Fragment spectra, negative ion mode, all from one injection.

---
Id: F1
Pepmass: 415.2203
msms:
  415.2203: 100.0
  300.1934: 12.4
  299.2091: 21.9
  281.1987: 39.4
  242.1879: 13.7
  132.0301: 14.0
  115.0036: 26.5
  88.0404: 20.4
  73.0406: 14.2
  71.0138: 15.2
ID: Likely formula C18H32N4O7 ([M-H]-, ion C18H31N4O7-). Confidence 0.78. Collision energy 27.5.
Peak formulas, by exact mass: 415.2203 precursor; 300.1934 C14H26N3O4-; 299.2091 C14H27N4O3-; 281.1987 C14H25N4O2-; 242.1879 C12H24N3O2-; 132.0301 C4H6NO4-; 115.0036 C4H3O4-; 88.0404 C3H6NO2-; 73.0406 C2H5N2O-; 71.0138 C3H3O2-

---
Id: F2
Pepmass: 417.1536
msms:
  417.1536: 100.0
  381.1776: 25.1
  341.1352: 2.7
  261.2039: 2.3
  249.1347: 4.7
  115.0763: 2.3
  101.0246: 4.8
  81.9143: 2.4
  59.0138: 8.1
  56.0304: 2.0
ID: Precursor loses HCl to 381.1776. Fragments with one fitting formula: 115.0763 C6H11O2-, 101.0246 C4H5O3-, 59.0138 C2H3O2-. Collision energy 27.5.

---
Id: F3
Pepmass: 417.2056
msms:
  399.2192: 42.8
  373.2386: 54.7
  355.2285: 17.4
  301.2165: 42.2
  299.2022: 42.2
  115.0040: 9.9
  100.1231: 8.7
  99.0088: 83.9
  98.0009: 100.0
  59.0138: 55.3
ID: Candidate ion formulas, none certain: C27H29O4- (50% of fragment height). Fragments with one fitting formula: 115.0040 C4H3O4-, 99.0088 C4H3O3-, 59.0138 C2H3O2-. Collision energy 27.5.

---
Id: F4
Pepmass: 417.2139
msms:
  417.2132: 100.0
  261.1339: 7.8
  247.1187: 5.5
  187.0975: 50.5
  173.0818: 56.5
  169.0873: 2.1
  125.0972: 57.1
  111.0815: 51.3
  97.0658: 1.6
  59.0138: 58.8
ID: Tentative composition C20H33O9-. Collision energy 27.5.
Peak formulas, by exact mass: 417.2132 precursor; 261.1339 C12H21O6-; 247.1187 C11H19O6-; 187.0975 C9H15O4-; 173.0818 C8H13O4-; 125.0972 C8H13O-; 111.0815 C7H11O-; 59.0138 C2H3O2-

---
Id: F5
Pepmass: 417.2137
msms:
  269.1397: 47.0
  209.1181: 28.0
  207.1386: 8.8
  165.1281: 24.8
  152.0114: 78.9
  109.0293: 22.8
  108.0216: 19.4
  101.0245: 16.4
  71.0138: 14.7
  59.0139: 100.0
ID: Candidate ion formulas, none certain: C20H33O9- (76% of fragment height); C21H29N4O5- (82% of fragment height). Assuming C20H33O9-: main product ions: 269.1397 C14H21O5-, 209.1181 C12H17O3-, 207.1386 C13H19O2-, 165.1281 C11H17O-, 109.0293 C6H5O2-, 101.0245 C4H5O3-, 71.0138 C3H3O2-, 59.0139 C2H3O2-. Collision energy 27.5.

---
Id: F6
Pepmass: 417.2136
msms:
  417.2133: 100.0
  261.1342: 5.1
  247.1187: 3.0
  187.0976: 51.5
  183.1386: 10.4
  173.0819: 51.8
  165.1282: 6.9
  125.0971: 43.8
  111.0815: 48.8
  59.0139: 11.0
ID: Tentative composition C20H33O9-. Collision energy 27.5.
Peak formulas, by exact mass: 417.2133 precursor; 261.1342 C12H21O6-; 247.1187 C11H19O6-; 187.0976 C9H15O4-; 183.1386 C11H19O2-; 173.0819 C8H13O4-; 165.1282 C11H17O-; 125.0971 C8H13O-; 111.0815 C7H11O-; 59.0139 C2H3O2-

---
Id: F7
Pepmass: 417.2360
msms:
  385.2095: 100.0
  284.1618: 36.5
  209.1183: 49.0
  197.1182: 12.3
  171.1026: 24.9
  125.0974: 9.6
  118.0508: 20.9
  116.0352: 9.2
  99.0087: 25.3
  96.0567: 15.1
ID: Candidate ion formulas, none certain: C18H33N4O7- (100% of fragment height). Precursor loses CH4O to 385.2095. Fragments with one fitting formula: 171.1026 C9H15O3-, 125.0974 C8H13O-, 118.0508 C4H8NO3-, 116.0352 C4H6NO3-, 99.0087 C4H3O3-, 96.0567 C4H6N3-. Collision energy 27.5.

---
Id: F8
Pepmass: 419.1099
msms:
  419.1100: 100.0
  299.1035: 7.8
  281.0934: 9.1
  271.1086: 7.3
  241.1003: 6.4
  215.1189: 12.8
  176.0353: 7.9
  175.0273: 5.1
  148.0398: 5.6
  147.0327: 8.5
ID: Likely formula C19H20N2O9 ([M-H]-, ion C19H19N2O9-). Confidence 0.76. Collision energy 27.5.
Peak formulas, by exact mass: 419.1100 precursor; 299.1035 C16H15N2O4-; 281.0934 C16H13N2O3-; 271.1086 C15H15N2O3-; 215.1189 C13H15N2O-; 176.0353 C9H6NO3-; 175.0273 C9H5NO3-•; 148.0398 C8H6NO2-; 147.0327 C8H5NO2-•

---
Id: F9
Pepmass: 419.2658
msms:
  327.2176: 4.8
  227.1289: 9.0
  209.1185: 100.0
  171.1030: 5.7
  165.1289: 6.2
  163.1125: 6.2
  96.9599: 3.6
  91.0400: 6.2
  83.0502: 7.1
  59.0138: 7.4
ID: Candidate ion formulas, none certain: C21H39O8- (95% of fragment height). Assuming C21H39O8-: assigned ions: 327.2176 C18H31O5-, 227.1289 C12H19O4-, 209.1185 C12H17O3-, 171.1030 C9H15O3-, 165.1289 C11H17O-, 163.1125 C11H15O-, 91.0400 C3H7O3-, 83.0502 C5H7O-, 59.0138 C2H3O2-. Collision energy 27.5.

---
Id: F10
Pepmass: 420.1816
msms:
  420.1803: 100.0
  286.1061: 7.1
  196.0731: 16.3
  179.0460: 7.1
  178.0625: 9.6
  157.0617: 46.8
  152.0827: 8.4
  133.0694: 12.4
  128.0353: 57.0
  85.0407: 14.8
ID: Likely formula C17H31N3O7S ([M-H]-, ion C17H30N3O7S-). Confidence 0.83. Collision energy 27.5.
Peak formulas, by exact mass: 420.1803 precursor; 286.1061 C13H18O7-•; 196.0731 C8H10N3O3-; 179.0460 C8H7N2O3-; 178.0625 C8H8N3O2-; 157.0617 C6H9N2O3-; 152.0827 C7H10N3O-; 133.0694 C6H13OS-; 128.0353 C5H6NO3-; 85.0407 C3H5N2O-

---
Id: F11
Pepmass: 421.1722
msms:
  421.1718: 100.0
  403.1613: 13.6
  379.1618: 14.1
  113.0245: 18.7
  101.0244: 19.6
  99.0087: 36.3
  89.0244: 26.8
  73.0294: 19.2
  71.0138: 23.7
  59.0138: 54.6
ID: Likely formula C18H30O11 ([M-H]-, ion C18H29O11-). Confidence 0.87. Collision energy 27.5.
Peak formulas, by exact mass: 421.1718 precursor; 403.1613 C18H27O10-; 379.1618 C16H27O10-; 113.0245 C5H5O3-; 101.0244 C4H5O3-; 99.0087 C4H3O3-; 89.0244 C3H5O3-; 73.0294 C3H5O2-; 71.0138 C3H3O2-; 59.0138 C2H3O2-

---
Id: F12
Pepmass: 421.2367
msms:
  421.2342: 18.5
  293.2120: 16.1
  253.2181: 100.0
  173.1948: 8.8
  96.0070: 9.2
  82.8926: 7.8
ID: Candidate ion formulas, none certain: C20H38O7P- (75% of fragment height). Collision energy 27.5.

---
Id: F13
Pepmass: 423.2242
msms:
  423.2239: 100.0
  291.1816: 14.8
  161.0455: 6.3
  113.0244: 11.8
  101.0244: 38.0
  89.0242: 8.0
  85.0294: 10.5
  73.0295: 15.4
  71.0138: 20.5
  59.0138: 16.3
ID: Tentatively CCCCCCCCOC1OC(COC2OCC(O)C(O)C2O)C(O)C(O)C1O or a related isomer (C19H36O10, [M-H]-). Likely class: Fatty Acyls. Confidence 0.69. Collision energy 27.5.
Peak formulas, by exact mass: 423.2239 precursor; 291.1816 C14H27O6-; 161.0455 C6H9O5-; 113.0244 C5H5O3-; 101.0244 C4H5O3-; 89.0242 C3H5O3-; 85.0294 C4H5O2-; 73.0295 C3H5O2-; 71.0138 C3H3O2-; 59.0138 C2H3O2-

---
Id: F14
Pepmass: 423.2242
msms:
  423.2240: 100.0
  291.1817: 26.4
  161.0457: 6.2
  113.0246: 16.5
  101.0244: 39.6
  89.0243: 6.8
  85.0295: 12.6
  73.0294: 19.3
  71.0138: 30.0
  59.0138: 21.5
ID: Tentatively CCCCCCCCOC1OC(COC2OCC(O)C(O)C2O)C(O)C(O)C1O or a related isomer (C19H36O10, [M-H]-). Likely class: Fatty Acyls. Confidence 0.69. Collision energy 27.5.
Peak formulas, by exact mass: 423.2240 precursor; 291.1817 C14H27O6-; 161.0457 C6H9O5-; 113.0246 C5H5O3-; 101.0244 C4H5O3-; 89.0243 C3H5O3-; 85.0295 C4H5O2-; 73.0294 C3H5O2-; 71.0138 C3H3O2-; 59.0138 C2H3O2-

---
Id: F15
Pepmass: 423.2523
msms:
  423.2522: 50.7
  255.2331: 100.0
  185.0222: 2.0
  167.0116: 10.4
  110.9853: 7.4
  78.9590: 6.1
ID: Tentatively CCCCCCCCCCCCCCCC(=O)OCC(O)COP(=O)(O)OC or a related isomer (C20H41O7P, [M-H]-). Likely class: Glycerophospholipids. Confidence 0.56. Collision energy 27.5.
Candidates for C20H41O7P [M-H]-, with the chance of each: 56% CCCCCCCCCCCCCCCC(=O)OCC(O)COP(=O)(O)OC; 4% CCCCCCCCCCCCCCCC(=O)OC(CO)COP(=O)(O)OC (in silico); 4% (2-methoxy-3-phosphonooxypropyl) hexadecanoate, CCCCCCCCCCCCCCCC(=O)OCC(COP(=O)(O)O)OC; 36% none of these
Peak formulas, by exact mass: 423.2522 precursor; 255.2331 C16H31O2-; 167.0116 C4H8O5P-; 110.9853 CH4O4P-; 78.9590 O3P-

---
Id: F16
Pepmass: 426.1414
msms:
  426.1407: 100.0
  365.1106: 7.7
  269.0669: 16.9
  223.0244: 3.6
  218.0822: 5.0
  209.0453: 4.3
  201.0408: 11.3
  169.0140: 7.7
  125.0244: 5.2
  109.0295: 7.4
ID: Candidate ion formulas, none certain: C19H24NO10- (89% of fragment height). The first would be C19H25NO10 as [M-H]-. Assuming C19H24NO10-: main product ions: 269.0669 C12H13O7-, 223.0244 C10H7O6-, 218.0822 C12H12NO3-, 209.0453 C10H9O5-, 201.0408 C8H9O6-, 169.0140 C7H5O5-, 125.0244 C6H5O3-, 109.0295 C6H5O2-. Collision energy 27.5.

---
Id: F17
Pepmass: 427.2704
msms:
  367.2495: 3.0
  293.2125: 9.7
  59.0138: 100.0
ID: Likely formula C23H40O7 ([M-H]-, ion C23H39O7-). Confidence 0.75. Collision energy 27.5.
Peak formulas, by exact mass: 293.2125 C18H29O3-; 59.0138 C2H3O2-

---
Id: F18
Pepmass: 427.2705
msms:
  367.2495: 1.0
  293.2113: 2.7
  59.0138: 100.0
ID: Likely formula C23H40O7 ([M-H]-, ion C23H39O7-). Confidence 0.75. Collision energy 27.5.
Peak formulas, by exact mass: 59.0138 C2H3O2-

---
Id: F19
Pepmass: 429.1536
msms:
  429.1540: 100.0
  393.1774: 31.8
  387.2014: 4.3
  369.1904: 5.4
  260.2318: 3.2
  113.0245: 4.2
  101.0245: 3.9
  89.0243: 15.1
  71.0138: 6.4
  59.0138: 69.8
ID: Precursor loses HCl to 393.1774. Fragments with one fitting formula: 113.0245 C5H5O3-, 101.0245 C4H5O3-, 89.0243 C3H5O3-, 71.0138 C3H3O2-, 59.0138 C2H3O2-. Commonly read as 89.0243 (lactate), though other structures fit. Collision energy 27.5.

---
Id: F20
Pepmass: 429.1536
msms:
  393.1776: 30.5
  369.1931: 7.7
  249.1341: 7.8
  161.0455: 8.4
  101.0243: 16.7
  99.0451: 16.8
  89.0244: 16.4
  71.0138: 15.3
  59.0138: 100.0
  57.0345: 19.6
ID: Precursor loses HCl to 393.1776. Fragments with one fitting formula: 101.0243 C4H5O3-, 99.0451 C5H7O2-, 89.0244 C3H5O3-, 71.0138 C3H3O2-, 59.0138 C2H3O2-, 57.0345 C3H5O-. Commonly read as 89.0244 (lactate), though other structures fit. Collision energy 27.5.

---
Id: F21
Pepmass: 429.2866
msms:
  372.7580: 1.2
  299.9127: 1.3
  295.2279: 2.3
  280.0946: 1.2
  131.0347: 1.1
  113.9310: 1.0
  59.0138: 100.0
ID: Candidate ion formulas, none certain: C23H41O7- (74% of fragment height); C24H37N4O3- (68% of fragment height). Fragments with one fitting formula: 59.0138 C2H3O2-. Collision energy 27.5.

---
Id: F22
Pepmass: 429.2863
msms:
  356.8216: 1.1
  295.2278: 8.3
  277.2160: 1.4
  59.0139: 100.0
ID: Likely formula C23H42O7 ([M-H]-, ion C23H41O7-). Likely class: Fatty Acyls. Confidence 0.73. Collision energy 27.5.
Peak formulas, by exact mass: 295.2278 C18H31O3-; 59.0139 C2H3O2-

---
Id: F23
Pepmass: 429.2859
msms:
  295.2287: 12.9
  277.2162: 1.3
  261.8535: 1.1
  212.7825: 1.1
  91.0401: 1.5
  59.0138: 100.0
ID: Likely formula C23H42O7 ([M-H]-, ion C23H41O7-). Likely class: Fatty Acyls. Confidence 0.73. Collision energy 27.5.
Peak formulas, by exact mass: 295.2287 C18H31O3-; 59.0138 C2H3O2-

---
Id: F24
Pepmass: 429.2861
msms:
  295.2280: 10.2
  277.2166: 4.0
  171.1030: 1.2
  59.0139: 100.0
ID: Likely formula C23H42O7 ([M-H]-, ion C23H41O7-). Likely class: Fatty Acyls. Confidence 0.73. Collision energy 27.5.
Peak formulas, by exact mass: 295.2280 C18H31O3-; 59.0139 C2H3O2-

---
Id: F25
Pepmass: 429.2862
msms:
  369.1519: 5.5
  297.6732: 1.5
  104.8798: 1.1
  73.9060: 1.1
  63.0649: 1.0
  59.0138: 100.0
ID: Tentative composition C23H41O7-. Confidence 0.79. Collision energy 27.5.
Peak formulas, by exact mass: 59.0138 C2H3O2-

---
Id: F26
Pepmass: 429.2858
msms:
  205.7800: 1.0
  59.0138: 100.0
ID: Likely formula C23H42O7 ([M-H]-, ion C23H41O7-). Confidence 0.72. Collision energy 27.5.
Peak formulas, by exact mass: 59.0138 C2H3O2-

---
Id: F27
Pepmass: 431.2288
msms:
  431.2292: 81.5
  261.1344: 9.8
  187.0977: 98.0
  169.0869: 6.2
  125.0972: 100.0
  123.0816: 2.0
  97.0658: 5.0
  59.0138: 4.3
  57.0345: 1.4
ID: Tentative composition C21H35O9-. Collision energy 27.5.
Peak formulas, by exact mass: 431.2292 precursor; 261.1344 C12H21O6-; 187.0977 C9H15O4-; 169.0869 C9H13O3-; 125.0972 C8H13O-; 97.0658 C6H9O-; 59.0138 C2H3O2-

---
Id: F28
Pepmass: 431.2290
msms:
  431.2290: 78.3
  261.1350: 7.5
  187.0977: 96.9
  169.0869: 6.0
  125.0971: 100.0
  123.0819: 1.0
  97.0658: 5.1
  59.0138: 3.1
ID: Tentative composition C21H35O9-. Collision energy 27.5.
Peak formulas, by exact mass: 431.2290 precursor; 261.1350 C12H21O6-; 187.0977 C9H15O4-; 169.0869 C9H13O3-; 125.0971 C8H13O-; 97.0658 C6H9O-

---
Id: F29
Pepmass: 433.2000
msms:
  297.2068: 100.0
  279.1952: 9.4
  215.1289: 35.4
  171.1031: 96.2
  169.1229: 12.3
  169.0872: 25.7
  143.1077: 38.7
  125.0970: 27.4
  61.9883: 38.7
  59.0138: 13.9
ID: Fragments with one fitting formula: 171.1031 C9H15O3-, 143.1077 C8H15O2-, 125.0970 C8H13O-, 59.0138 C2H3O2-. Collision energy 27.5.

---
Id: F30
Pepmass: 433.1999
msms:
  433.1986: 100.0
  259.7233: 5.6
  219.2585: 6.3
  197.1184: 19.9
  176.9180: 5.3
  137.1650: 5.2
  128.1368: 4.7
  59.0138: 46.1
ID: Candidate ion formulas, none certain: C20H34O8P- (49% of fragment height). Fragments with one fitting formula: 59.0138 C2H3O2-. Collision energy 27.5.

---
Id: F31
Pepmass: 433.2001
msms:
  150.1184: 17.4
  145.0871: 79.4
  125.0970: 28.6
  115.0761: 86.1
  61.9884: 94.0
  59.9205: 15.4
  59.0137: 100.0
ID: Fragments with one fitting formula: 145.0871 C7H13O3-, 125.0970 C8H13O-, 59.0137 C2H3O2-. Collision energy 27.5.

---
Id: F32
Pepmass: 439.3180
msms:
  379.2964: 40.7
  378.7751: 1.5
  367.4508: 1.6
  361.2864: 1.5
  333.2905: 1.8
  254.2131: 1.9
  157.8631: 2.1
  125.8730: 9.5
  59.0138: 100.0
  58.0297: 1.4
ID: Tentative composition C24H43N2O5-. Confidence 0.71. Collision energy 27.5.
Peak formulas, by exact mass: 379.2964 C22H39N2O3-; 59.0138 C2H3O2-

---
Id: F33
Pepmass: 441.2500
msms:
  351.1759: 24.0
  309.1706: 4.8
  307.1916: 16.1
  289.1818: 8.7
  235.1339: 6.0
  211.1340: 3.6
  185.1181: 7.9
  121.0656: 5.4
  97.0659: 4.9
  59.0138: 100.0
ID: Candidate ion formulas, none certain: C23H37O8- (77% of fragment height); C24H33N4O4- (98% of fragment height). Assuming C23H37O8-: fragments: 309.1706 C17H25O5-, 307.1916 C18H27O4-, 289.1818 C18H25O3-, 235.1339 C14H19O3-, 185.1181 C10H17O3-, 121.0656 C8H9O-, 97.0659 C6H9O-, 59.0138 C2H3O2-. Collision energy 27.5.

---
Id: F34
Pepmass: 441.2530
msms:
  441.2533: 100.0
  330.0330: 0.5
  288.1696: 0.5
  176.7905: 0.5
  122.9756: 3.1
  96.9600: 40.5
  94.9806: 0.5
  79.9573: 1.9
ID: Tentatively CCCCCCCCCCCCOCCOCCOCCOCCOS(=O)(=O)O or a related isomer (C20H42O8S, [M-H]-). Likely class: Organic sulfuric acids and derivatives. Confidence 0.59. Collision energy 27.5.
Candidates for C20H42O8S [M-H]-, with the chance of each: 59% CCCCCCCCCCCCOCCOCCOCCOCCOS(=O)(=O)O; 41% none of these
Peak formulas, by exact mass: 441.2533 precursor; 122.9756 C2H3O4S-; 96.9600 HO4S-

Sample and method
Organism listed for the study: Astragalus membranaceus
MS platform: Q Exactive
Project: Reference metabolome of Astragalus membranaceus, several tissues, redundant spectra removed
